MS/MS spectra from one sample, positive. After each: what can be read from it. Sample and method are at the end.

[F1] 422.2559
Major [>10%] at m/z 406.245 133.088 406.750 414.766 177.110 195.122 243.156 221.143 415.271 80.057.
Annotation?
Formula: undetermined. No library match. Eluted at 195 s.

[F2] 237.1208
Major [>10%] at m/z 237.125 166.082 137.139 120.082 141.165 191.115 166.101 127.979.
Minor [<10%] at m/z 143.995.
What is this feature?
Losses from the precursor: CH2O2 to 191.115. Formula: undetermined. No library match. Eluted at 85 s.

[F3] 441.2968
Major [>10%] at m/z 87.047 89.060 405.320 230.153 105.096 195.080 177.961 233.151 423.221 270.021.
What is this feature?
Losses from the precursor: HCl to 405.320. Small ions: 89.060 C4H9O2+. Possible markers: 89.060 (polyethylene glycol unit). Formula: undetermined. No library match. Eluted at 217 s.

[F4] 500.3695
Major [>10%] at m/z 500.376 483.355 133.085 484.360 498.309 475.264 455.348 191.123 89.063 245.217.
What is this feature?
Losses from the precursor: CH3NO to 455.348. Formula: undetermined. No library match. Eluted at 316 s.

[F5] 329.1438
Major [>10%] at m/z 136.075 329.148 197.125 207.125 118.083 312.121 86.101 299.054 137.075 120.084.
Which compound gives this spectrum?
Candidate ion formulas, none certain: C17H21N4OS+ (73% of fragment height). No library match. Eluted at 145 s.

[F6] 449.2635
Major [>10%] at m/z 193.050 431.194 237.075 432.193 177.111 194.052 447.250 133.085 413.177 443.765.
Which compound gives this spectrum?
Formula: undetermined. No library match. Eluted at 200 s.

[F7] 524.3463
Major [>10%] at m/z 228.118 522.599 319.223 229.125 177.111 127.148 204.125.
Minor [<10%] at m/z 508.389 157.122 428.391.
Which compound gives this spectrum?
Small ions: 127.148 C9H19+. Formula: undetermined. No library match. Eluted at 356 s.

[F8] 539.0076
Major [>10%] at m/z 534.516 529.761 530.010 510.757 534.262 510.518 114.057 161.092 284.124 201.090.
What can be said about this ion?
Formula: undetermined. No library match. Eluted at 130 s.

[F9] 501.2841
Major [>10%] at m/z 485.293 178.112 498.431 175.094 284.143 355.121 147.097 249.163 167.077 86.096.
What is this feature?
Small ions: 86.096 C5H12N+. Possible markers: 86.096 (leucine or isoleucine immonium). Formula: undetermined. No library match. Eluted at 209 s.

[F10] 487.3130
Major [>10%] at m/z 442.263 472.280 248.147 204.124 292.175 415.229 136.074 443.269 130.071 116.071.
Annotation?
Small ions: 116.071 C5H10NO2+. Formula: undetermined. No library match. Eluted at 152 s.

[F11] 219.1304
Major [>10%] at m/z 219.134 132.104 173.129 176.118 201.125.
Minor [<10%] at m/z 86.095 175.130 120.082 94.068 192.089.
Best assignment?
Small ions: 86.095 C5H12N+. Possible markers: 86.095 (leucine or isoleucine immonium). Formula: undetermined. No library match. Eluted at 47 s.

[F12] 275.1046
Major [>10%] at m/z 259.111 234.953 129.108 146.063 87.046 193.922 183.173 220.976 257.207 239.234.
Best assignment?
Losses from the precursor: C5H7NO3 to 146.063. Small ions: 87.046 C4H7O2+. Formula: undetermined. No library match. Eluted at 106 s.

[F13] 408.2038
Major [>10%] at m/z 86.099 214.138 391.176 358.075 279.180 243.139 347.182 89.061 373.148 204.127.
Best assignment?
Losses from the precursor: NH3 to 391.176. Small ions: 89.061 C4H9O2+. Possible markers: 89.061 (polyethylene glycol unit). Formula: undetermined. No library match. Eluted at 185 s.

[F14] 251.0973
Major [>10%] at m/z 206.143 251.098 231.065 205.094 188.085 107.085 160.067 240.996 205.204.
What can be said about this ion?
Ion formula probably C10H16N2NaO4+. Another ion of the same compound would help confirm this. Much of the strong signal is not assigned to this ion. Eluted at 81 s.

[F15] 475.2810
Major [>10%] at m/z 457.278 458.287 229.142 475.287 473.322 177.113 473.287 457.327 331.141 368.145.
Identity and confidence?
Formula: undetermined. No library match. Eluted at 299 s.

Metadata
Organism or sample type: Homo sapiens
Acquired on: maXis
Preparation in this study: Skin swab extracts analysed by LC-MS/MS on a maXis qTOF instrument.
Run details: material: skin swab extract
Study: skin swabs
MassIVE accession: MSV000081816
